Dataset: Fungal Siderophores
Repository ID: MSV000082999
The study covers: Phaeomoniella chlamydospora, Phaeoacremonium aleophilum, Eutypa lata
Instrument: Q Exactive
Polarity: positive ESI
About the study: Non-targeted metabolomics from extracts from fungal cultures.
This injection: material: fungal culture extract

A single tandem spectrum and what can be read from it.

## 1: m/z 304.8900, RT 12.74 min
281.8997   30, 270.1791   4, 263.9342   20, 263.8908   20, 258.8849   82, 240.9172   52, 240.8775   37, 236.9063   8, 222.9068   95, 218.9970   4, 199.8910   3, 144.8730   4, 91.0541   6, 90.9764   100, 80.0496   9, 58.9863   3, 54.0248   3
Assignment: Likely inorganic or metal-containing ion. Estimated probability 0.80.
